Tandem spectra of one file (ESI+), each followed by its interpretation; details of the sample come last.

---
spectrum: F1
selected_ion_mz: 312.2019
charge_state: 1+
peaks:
- [57.0704, 151, "C4H9+"]
- [73.0287, 860, "C3H5O2+"]
- [81.0701, 279, "C6H9+"]
- [89.0598, 999, "C4H9O2+"]
- [133.0859, 535, "C6H13O3+ (C7H17NO4 lost)"]
- [156.0774, 97]
- [239.1489, 129, "C10H23O6+ (C3H7NO lost)"]
- [248.9008, 550]
- [266.9111, 112]
- [288.9298, 116]
ID: Ion C13H30NO7+, likely [M+NH4]+ of C13H26O7; structure open. This scan alone may not settle the call. RT = 7 s.
Candidates for C13H26O7 [M+NH4]+, with the chance of each: O=CCCOCCOCCOCCOCCOCCO (in silico): 0.14; OCCOCCOCCOCCOCCOCC1CO1: 0.05; something else: 0.81

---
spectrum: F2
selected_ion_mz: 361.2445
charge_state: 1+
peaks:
- [70.0655, 298, "C4H8N+"]
- [72.0811, 749, "C4H10N+"]
- [84.0809, 871, "C5H10N+"]
- [86.0965, 658, "C5H12N+"]
- [129.1022, 999]
- [130.0863, 574, "C6H12NO2+"]
- [136.0618, 288]
- [147.1128, 967, "C6H15N2O2+"]
- [187.1441, 952, "C9H19N2O2+ (C7H14N2O3 lost)"]
- [361.2454, 558, "C16H33N4O5+ (precursor)"]
ID: Tentatively Leu-Lys-Thr, CC(C)CC(N)C(=O)NC(CCCCN)C(=O)NC(C(=O)O)C(C)O or a related isomer (C16H32N4O5, [M+H]+). Class: Polypeptides. RT = 22 s

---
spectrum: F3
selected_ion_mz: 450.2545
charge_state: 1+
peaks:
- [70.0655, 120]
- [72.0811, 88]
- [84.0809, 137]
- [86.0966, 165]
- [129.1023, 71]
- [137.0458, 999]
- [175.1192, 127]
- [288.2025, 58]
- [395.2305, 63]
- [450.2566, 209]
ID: Low-mass fragments fit 86.0966 C5H12N+, 84.0809 C5H10N+, 72.0811 C4H10N+, 70.0655 C4H8N+. No confident formula. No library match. RT = 23 s

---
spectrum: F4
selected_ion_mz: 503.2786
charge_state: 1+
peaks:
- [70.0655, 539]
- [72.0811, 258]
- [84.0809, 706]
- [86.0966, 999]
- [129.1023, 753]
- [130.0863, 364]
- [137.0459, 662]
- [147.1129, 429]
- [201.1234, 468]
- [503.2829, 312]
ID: Low-mass fragments fit 147.1129 C6H15N2O2+, 86.0966 C5H12N+, 84.0809 C5H10N+, 72.0811 C4H10N+, 70.0655 C4H8N+. No confident formula. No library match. RT = 24 s

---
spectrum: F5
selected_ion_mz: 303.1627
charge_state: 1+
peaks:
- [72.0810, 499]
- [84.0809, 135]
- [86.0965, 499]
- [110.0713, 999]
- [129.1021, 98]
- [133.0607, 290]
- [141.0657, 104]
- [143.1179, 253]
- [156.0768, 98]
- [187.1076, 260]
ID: Low-mass fragments fit 110.0713 C5H8N3+, 86.0965 C5H12N+, 84.0809 C5H10N+, 72.0810 C4H10N+. No confident formula. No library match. RT = 25 s

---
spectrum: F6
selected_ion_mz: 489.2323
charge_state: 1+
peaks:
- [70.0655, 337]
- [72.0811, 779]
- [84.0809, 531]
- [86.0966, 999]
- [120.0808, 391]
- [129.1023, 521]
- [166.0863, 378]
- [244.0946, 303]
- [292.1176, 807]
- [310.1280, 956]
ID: Low-mass fragments fit 86.0966 C5H12N+, 84.0809 C5H10N+, 72.0811 C4H10N+, 70.0655 C4H8N+. No confident formula. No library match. RT = 32 s

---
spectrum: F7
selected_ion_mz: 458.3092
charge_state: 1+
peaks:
- [70.0654, 713, "C4H8N+"]
- [72.0811, 740, "C4H10N+"]
- [84.0809, 272, "C5H10N+"]
- [86.0965, 838, "C5H12N+"]
- [120.0807, 315]
- [129.1022, 298]
- [157.1337, 401, "C8H17N2O+"]
- [175.1190, 550, "C6H15N4O2+"]
- [255.1312, 384]
- [458.3077, 999, "C20H40N7O5+ (precursor)"]
ID: Ion C20H40N7O5+, likely [M+H]+ of C20H39N7O5; structure open. Class: Polypeptides. This scan alone may not settle the call. RT = 35 s

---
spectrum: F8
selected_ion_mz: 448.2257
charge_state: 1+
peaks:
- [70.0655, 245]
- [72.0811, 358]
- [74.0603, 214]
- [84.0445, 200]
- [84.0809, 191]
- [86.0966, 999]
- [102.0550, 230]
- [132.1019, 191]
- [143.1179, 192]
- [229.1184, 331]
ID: Low-mass fragments fit 102.0550 C4H8NO2+, 86.0966 C5H12N+, 84.0809 C5H10N+, 84.0445 C4H6NO+, 74.0603 C3H8NO+, 72.0811 C4H10N+, 70.0655 C4H8N+. Formula candidates: C23H34N3O4S+, score 0.18. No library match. RT = 38 s

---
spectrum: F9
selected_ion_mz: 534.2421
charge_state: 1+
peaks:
- [70.0655, 174, "C4H8N+"]
- [72.0811, 339, "C4H10N+"]
- [74.0603, 188, "C3H8NO+"]
- [84.0445, 165, "C4H6NO+"]
- [86.0966, 999, "C5H12N+"]
- [102.0550, 216, "C4H8NO2+"]
- [112.0505, 169, "C4H6N3O+"]
- [143.1180, 271, "C7H15N2O+"]
- [217.0823, 278, "C8H13N2O5+"]
- [245.0766, 192, "C9H13N2O6+"]
ID: Tentative composition C21H36N5O11+. RT = 42 s

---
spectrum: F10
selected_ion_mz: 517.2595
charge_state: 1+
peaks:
- [70.0655, 587, "C4H8N+"]
- [72.0811, 893, "C4H10N+"]
- [84.0445, 292, "C4H6NO+"]
- [84.0810, 406, "C5H10N+"]
- [86.0966, 999, "C5H12N+"]
- [87.0554, 221, "C3H7N2O+"]
- [102.0550, 322, "C4H8NO2+"]
- [129.1021, 310]
- [147.0764, 437, "C5H11N2O3+"]
- [197.1284, 254, "C10H17N2O2+"]
ID: Tentative composition C21H37N6O9+. Another ion of the same compound would help confirm this. RT = 42 s

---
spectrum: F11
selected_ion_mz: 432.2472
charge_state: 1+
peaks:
- [70.0655, 251, "C4H8N+"]
- [72.0811, 197, "C4H10N+"]
- [84.0445, 76, "C4H6NO+"]
- [84.0809, 83, "C5H10N+"]
- [86.0966, 999, "C5H12N+"]
- [110.0713, 100, "C5H8N3+"]
- [157.1337, 110, "C8H17N2O+"]
- [201.1234, 81, "C9H17N2O3+"]
- [215.1393, 173, "C10H19N2O3+"]
- [231.1705, 204, "C11H23N2O3+"]
ID: Ion C18H34N5O7+, likely [M+H]+ of C18H33N5O7; structure open. This scan alone may not settle the call. RT = 42 s.
Candidates for C18H33N5O7 [M+H]+, with the chance of each: CC(C)CC(NC(=O)C(N)CCC(N)=O)C(=O)NC(C)C(=O)NC(C(=O)O)C(C)O (in silico): 0.10; CCC(C)C(NC(=O)C(N)CCC(N)=O)C(=O)NC(C)C(=O)NC(C(=O)O)C(C)O (in silico): 0.03; something else: 0.87

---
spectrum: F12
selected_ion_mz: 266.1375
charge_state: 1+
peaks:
- [70.0655, 393, "C4H8N+ (C10H12O4 lost)"]
- [72.0811, 430, "C4H10N+ (C10H10O4 lost)"]
- [84.0809, 360, "C5H10N+ (C9H10O4 lost)"]
- [86.0966, 999, "C5H12N+ (C9H8O4 lost)"]
- [105.0699, 631, "C8H9+ (C6H11NO4 lost)"]
- [120.0808, 350]
- [122.0713, 190]
- [129.1023, 348]
- [134.0964, 382, "C9H12N+ (C5H8O4 lost)"]
- [266.1384, 841, "C14H20NO4+ (precursor)"]
ID: Tentative composition C14H20NO4+. The call may need more than this one scan. RT = 43 s

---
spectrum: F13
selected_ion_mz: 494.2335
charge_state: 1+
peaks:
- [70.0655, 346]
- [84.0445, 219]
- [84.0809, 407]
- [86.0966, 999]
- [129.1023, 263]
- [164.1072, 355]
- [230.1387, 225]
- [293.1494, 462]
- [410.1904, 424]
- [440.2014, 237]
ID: Neutral losses: 3 H2O to 440.2014. Low-mass fragments fit 86.0966 C5H12N+, 84.0809 C5H10N+, 84.0445 C4H6NO+, 70.0655 C4H8N+. No confident formula. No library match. RT = 43 s

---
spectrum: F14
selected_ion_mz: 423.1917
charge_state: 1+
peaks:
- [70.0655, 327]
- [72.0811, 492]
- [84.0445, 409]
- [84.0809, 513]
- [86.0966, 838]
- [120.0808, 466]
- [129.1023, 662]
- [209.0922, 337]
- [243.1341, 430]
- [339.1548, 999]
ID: Low-mass fragments fit 86.0966 C5H12N+, 84.0809 C5H10N+, 84.0445 C4H6NO+, 72.0811 C4H10N+, 70.0655 C4H8N+. No confident formula. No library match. RT = 50 s

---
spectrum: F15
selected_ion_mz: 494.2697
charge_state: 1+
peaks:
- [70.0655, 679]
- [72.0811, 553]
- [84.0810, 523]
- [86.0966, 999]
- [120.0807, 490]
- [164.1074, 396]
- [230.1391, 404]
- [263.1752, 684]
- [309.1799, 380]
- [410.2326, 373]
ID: Low-mass fragments fit 164.1074 C10H14NO+, 86.0966 C5H12N+, 84.0810 C5H10N+, 72.0811 C4H10N+, 70.0655 C4H8N+. Formula candidates: C21H40N3O10+, score 0.08. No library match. RT = 54 s

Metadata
Species: Mus musculus
Mass spectrometer: Q Exactive
Method: C18 UHPLC, Q Exactive, positive mode
Strain: C57BL/6N
Material: feces
Title: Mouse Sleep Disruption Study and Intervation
Keywords: Sleep Disruption
MassIVE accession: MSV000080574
